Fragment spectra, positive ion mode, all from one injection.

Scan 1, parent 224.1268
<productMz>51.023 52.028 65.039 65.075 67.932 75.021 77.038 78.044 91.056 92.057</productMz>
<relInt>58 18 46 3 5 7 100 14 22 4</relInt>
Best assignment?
Composition C12H18NO3+; not identified further. This scan alone may not settle the call. It comes off at 0.2 min.
Peaks: 77.038: C6H5+ loss of C6H13NO3; 65.039: C5H5+ loss of C7H13NO3; 51.023: C4H3+ loss of C8H15NO3

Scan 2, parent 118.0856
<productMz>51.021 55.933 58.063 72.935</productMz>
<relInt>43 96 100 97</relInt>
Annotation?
Composition C5H12NO2+; not identified further. Some main peaks are unassigned, so the spectrum may be mixed. It comes off at 0.3 min.

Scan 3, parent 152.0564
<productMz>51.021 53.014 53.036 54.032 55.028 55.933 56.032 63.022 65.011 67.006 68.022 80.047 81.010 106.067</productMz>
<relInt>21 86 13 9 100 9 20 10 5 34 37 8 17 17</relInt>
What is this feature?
Composition C5H6N5O+; not identified further. This scan alone may not settle the call. It comes off at 0.4 min.
Peaks: 55.028: C2H3N2+ loss of C3H3N3O; 54.032: C3H4N+ loss of C2H2N4O; 53.014: C2HN2+ loss of C3H5N3O

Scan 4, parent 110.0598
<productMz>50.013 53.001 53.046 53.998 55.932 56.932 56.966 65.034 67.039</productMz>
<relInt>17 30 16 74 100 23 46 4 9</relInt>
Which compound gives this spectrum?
Composition C6H8NO+; not identified further. This scan alone may not settle the call. Some main peaks are unassigned, so the spectrum may be mixed. It comes off at 0.4 min.

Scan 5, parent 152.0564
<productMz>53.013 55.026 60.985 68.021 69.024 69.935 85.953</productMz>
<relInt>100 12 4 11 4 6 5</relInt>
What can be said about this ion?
Composition C5H6N5O+; not identified further. This scan alone may not settle the call. It comes off at 0.4 min.
Peaks: 53.013: C2HN2+ loss of C3H5N3O

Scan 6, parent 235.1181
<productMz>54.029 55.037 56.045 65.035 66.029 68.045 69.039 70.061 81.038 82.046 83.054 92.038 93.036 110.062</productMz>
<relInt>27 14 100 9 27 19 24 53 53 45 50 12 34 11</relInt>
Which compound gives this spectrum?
Composition C11H15N4O2+; not identified further. This scan alone may not settle the call. Some main peaks are unassigned, so the spectrum may be mixed. It comes off at 0.5 min.

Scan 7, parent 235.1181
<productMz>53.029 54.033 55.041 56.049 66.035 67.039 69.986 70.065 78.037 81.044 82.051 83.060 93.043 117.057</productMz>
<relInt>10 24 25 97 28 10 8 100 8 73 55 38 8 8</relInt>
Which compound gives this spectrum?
[M+H]+ of C11H14N4O2; a weak lead is Cyclo(his-pro), O=C1C(Cc2cnc[nH]2)N=C(O)C2CCCN12 or something close to it. It comes off at 0.5 min.
Peaks: 83.060: C4H7N2+ loss of C7H8N2O2; 81.044: C4H5N2+ loss of C7H10N2O2; 70.065: C4H8N+ loss of C7H7N3O2; 66.035: C4H4N+ loss of C7H11N3O2; 56.049: C3H6N+ loss of C8H9N3O2; 54.033: C3H4N+ loss of C8H11N3O2
Candidates for C11H14N4O2 [M+H]+, with the chance of each: Cyclo(his-pro), O=C1C(Cc2cnc[nH]2)N=C(O)C2CCCN12, p=0.35; none of these, p=0.65

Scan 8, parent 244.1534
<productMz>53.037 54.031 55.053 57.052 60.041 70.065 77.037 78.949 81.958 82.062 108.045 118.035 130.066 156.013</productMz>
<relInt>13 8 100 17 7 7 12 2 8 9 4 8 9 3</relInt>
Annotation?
Best ion formula, uncertain: C12H22NO4+. It comes off at 0.5 min.
Peaks: 130.066: C9H8N+ loss of C3H14O4; 77.037: C6H5+ loss of C6H17NO4; 70.065: C4H8N+ loss of C8H14O4; 55.053: C4H7+ loss of C8H15NO4; 53.037: C4H5+ loss of C8H17NO4

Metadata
Organism or sample type: Antarctic bacteria
Acquired on: Agilent QTOF
This injection: medium: M2
Title: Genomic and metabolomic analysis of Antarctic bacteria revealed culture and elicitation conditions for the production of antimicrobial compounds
Tags: Metabolome, Antarctic, Bacteria
